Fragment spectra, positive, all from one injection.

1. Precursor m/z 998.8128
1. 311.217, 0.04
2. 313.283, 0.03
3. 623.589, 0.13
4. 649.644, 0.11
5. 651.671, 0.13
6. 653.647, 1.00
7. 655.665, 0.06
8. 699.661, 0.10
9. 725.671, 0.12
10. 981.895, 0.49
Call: Best ion formula, uncertain: C65H108NO6+. Eluted at 70.0 min.

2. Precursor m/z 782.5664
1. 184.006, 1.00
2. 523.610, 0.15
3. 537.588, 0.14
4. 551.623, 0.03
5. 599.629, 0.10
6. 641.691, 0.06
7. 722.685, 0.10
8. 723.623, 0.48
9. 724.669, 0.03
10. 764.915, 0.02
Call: Best ion formula, uncertain: C44H81NO8P+. Eluted at 70.3 min.

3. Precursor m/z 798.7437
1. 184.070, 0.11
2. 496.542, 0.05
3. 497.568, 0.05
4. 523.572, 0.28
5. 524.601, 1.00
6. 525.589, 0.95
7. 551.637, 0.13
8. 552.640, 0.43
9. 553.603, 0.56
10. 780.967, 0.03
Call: Best ion formula, uncertain: C49H98NO6+. The selected precursor is its M+2 isotope peak. Eluted at 70.3 min.

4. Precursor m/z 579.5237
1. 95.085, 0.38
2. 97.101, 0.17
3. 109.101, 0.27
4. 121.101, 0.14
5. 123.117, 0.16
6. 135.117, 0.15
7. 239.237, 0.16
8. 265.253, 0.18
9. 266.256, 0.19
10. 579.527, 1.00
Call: By mass alone: 109.101 C8H13+, 97.101 C7H13+, 95.085 C7H11+. Formula: undetermined. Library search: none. Eluted at 70.4 min.

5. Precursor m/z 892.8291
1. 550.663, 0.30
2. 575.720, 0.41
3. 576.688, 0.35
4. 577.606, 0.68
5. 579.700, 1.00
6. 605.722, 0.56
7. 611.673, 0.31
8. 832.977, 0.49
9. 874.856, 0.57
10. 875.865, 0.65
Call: Best ion formula, uncertain: C56H110NO6+. Eluted at 70.4 min.

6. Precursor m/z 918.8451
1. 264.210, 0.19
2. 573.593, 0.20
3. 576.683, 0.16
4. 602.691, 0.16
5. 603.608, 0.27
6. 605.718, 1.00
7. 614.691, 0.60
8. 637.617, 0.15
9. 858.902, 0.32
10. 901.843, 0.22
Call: Best ion formula, uncertain: C58H112NO6+. Eluted at 70.5 min.

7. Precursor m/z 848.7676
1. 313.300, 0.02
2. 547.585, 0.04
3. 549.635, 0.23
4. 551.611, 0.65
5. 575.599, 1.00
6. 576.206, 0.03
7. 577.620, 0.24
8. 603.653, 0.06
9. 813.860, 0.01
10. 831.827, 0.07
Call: Composition C53H102NO6+; not identified further. Class: Glycerolipids. This scan alone may not settle the call. Eluted at 70.6 min.

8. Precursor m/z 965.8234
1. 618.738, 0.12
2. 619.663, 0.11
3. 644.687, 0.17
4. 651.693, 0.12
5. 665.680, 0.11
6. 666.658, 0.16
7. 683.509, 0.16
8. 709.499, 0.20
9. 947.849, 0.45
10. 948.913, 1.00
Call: Best ion formula, uncertain: C61H109N2O6+. This ion alone may not settle the call. Much of the strong signal is not assigned to this ion. Eluted at 70.8 min.

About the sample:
Organism or sample type: Papio anubis
Acquired on: LTQ Orbitrap Velos (Thermo Scientific)
Material: fetal cardiac tissue
Data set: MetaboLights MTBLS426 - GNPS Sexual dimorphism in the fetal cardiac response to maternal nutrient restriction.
